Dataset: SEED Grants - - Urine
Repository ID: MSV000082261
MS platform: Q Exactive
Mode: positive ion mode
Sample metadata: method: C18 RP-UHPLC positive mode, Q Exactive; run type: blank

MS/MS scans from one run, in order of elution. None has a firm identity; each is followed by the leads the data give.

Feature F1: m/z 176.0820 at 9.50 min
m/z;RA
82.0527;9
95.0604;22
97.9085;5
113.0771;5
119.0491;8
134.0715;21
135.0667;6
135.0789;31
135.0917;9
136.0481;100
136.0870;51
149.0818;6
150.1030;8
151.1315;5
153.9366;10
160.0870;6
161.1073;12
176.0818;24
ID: Mass differences fit C2H2O to 134.0715. Ion formula probably C9H10N3O+. Confidence 0.80.

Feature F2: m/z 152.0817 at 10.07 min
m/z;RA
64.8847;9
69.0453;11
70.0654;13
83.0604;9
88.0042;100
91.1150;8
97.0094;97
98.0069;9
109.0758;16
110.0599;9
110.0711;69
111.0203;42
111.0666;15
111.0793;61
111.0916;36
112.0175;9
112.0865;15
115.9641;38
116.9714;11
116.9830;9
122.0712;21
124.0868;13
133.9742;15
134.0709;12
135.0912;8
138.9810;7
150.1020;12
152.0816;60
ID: Mass differences fit CO to 124.0868, CH2O to 122.0712, C2H2O to 110.0711, HNCO to 109.0758. Ion formula probably C7H10N3O+. The call may need more than this one scan.

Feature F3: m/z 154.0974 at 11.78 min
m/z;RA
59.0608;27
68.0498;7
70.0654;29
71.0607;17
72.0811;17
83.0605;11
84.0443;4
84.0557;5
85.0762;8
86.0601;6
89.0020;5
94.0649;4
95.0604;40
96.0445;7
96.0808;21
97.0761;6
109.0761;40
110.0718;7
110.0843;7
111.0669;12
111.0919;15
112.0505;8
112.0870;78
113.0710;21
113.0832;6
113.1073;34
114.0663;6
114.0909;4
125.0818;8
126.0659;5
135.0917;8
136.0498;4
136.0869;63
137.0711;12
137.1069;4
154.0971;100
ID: Mass differences fit H2O to 136.0869, C2H2O to 112.0870, HNCO to 111.0919, CH3NO to 109.0761. [M+H]+ of C7H11N3O; best candidate, uncertain: N-Acetylhistamine, CC(=O)NCCc1c[nH]cn1. Confidence 0.58.
Possible structures for C7H11N3O [M+H]+ (probability): N-Acetylhistamine, CC(=O)NCCc1c[nH]cn1 58%; other 42%

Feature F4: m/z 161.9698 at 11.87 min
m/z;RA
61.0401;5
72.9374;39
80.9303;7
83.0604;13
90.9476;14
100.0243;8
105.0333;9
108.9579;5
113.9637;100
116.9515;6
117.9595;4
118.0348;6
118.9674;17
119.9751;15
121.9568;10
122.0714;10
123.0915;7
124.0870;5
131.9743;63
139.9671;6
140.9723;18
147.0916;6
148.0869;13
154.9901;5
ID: Reads as inorganic or metal-containing ion. Confidence 0.80.

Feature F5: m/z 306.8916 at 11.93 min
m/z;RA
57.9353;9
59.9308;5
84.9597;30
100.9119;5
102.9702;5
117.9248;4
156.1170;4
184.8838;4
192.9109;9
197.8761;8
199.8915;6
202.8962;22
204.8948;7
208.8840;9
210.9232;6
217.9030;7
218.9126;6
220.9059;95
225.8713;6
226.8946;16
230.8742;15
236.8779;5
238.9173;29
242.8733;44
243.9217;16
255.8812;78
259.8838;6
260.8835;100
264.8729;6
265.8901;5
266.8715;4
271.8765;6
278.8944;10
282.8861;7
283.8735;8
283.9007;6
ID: Reads as inorganic or metal-containing ion. Confidence 0.80.

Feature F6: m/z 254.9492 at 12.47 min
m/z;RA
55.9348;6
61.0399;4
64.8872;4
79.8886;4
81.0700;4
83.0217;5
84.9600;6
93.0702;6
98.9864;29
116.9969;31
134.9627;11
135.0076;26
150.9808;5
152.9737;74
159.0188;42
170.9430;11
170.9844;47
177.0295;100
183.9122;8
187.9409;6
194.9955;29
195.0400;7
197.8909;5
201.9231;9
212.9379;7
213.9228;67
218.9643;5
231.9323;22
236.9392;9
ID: Reads as iron adduct ion (FeC4H9NO6S+). This scan alone may not settle the call. Confidence 0.78.
